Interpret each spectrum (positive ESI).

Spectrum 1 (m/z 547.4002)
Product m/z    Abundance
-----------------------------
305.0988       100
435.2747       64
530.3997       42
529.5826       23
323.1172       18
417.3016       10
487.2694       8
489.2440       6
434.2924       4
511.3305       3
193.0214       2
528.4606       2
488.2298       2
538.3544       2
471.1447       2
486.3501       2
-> Best ion formula, uncertain: C33H55O6+. Retention time: 77.3 min.

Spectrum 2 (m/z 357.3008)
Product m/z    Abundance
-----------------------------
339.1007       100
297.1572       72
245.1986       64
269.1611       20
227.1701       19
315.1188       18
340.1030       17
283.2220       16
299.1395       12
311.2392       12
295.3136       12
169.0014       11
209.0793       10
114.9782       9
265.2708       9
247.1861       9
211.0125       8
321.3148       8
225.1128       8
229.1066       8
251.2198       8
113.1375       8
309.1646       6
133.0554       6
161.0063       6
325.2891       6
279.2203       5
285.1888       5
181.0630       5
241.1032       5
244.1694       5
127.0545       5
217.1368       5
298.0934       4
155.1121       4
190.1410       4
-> Best ion formula, uncertain: C21H41O4+. This scan alone may not settle the call. Some main peaks are unassigned, so the spectrum may be mixed. Retention time: 76.8 min.

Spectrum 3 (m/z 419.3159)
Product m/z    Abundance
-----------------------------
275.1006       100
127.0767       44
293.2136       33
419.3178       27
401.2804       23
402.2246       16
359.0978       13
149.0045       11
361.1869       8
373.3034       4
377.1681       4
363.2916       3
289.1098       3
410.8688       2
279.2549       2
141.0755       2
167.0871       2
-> Ion formula C26H43O4+; adduct and structure open. This scan alone may not settle the call. Some main peaks are unassigned, so the spectrum may be mixed. Retention time: 76.6 min.

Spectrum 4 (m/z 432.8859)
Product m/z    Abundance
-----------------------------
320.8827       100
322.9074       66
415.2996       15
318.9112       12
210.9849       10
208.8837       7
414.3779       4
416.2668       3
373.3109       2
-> Reads as inorganic or metal-containing ion. This scan alone may not settle the call. Retention time: 77.3 min.

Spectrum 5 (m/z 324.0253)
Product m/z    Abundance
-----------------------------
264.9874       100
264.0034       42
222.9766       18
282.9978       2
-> Mass differences fit C2H4O2 to 264.0034. Formula candidates: C8H16KNO8P+ (score 0.12, explains 100%). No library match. Retention time: 76.7 min.

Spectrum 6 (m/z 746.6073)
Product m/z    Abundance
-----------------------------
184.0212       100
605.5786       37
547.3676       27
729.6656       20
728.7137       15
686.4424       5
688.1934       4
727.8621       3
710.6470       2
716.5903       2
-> Best ion formula, uncertain: C42H85NO7P+. Some main peaks are unassigned, so the spectrum may be mixed. Retention time: 76.7 min.

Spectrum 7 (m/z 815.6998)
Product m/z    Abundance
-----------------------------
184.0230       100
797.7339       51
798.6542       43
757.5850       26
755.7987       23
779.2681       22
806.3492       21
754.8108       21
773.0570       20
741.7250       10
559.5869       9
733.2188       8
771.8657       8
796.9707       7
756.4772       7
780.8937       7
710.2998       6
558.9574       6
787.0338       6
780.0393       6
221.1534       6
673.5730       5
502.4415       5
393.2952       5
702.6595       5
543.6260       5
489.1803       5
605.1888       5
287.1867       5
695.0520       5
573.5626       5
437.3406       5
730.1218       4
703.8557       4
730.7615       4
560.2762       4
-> Best ion formula, uncertain: C47H96N2O6P+. Retention time: 77.5 min.

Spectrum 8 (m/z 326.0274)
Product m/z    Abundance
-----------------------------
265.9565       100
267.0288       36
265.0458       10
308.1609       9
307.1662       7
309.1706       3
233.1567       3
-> Reads as inorganic or metal-containing ion. This scan alone may not settle the call. Retention time: 77.2 min.

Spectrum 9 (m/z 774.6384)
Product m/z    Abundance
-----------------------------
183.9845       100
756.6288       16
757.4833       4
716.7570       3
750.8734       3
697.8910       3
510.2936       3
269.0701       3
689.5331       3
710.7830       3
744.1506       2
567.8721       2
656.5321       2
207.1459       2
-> Ion formula C44H89NO7P+; adduct and structure open. This scan alone may not settle the call. Retention time: 76.7 min.

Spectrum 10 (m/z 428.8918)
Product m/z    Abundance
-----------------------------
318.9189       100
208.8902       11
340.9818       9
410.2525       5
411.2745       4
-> Ion formula C9H16Cl6O4P+; adduct and structure open. This scan alone may not settle the call. Some main peaks are unassigned, so the spectrum may be mixed. Retention time: 77.1 min.

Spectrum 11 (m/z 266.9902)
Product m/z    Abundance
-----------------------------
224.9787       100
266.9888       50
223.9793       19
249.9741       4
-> Reads as inorganic or metal-containing ion. Retention time: 77.3 min.

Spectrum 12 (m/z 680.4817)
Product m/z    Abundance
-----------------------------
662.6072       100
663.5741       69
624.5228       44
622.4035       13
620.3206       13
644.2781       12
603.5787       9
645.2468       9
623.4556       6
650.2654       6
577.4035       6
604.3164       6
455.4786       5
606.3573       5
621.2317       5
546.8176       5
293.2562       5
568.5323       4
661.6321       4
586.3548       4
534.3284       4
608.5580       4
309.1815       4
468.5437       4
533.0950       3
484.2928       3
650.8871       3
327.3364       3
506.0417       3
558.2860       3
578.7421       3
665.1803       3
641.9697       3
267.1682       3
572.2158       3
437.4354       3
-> Best ion formula, uncertain: C42H67NO4P+. This ion alone may not settle the call. Some main peaks are unassigned, so the spectrum may be mixed. Retention time: 76.6 min.

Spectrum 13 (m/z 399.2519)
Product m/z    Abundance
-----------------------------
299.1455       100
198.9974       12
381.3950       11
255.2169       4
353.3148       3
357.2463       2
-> Ion formula C18H40O7P+; adduct and structure open. This scan alone may not settle the call. Some main peaks are unassigned, so the spectrum may be mixed. Retention time: 77.2 min.

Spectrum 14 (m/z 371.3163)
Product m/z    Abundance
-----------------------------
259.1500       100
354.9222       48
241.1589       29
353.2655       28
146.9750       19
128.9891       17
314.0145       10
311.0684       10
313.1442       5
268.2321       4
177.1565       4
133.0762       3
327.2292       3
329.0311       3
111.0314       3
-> Ion formula C22H43O4+; adduct and structure open. This scan alone may not settle the call. Some main peaks are unassigned, so the spectrum may be mixed. Retention time: 76.5 min.

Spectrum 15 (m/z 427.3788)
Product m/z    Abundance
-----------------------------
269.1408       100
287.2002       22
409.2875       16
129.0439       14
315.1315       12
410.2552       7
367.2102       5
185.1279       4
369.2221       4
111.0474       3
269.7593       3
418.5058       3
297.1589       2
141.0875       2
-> Ion formula C26H51O4+; adduct and structure open. This scan alone may not settle the call. Some main peaks are unassigned, so the spectrum may be mixed. Retention time: 76.9 min.

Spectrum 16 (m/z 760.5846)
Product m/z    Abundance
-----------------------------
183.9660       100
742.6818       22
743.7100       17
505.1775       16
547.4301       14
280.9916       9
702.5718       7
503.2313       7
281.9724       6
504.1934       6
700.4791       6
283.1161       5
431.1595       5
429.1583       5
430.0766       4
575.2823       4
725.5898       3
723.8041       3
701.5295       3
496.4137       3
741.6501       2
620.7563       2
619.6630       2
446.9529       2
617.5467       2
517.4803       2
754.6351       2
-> Best ion formula, uncertain: C42H83NO8P+. This scan alone may not settle the call. Retention time: 77.1 min.

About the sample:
Sample origin: Homo sapiens
Mass spectrometer: LTQ Orbitrap Velos
Sample: material: cultured lung cells, lipid extract; method: lipidomics LC-MS/MS, positive mode, C18 column, LTQ Orbitrap Velos; treatment: mock infection; time: 0 h; extract: MPLEx chloroform/methanol, organic phase (lipids); strain: Calu-3
Study: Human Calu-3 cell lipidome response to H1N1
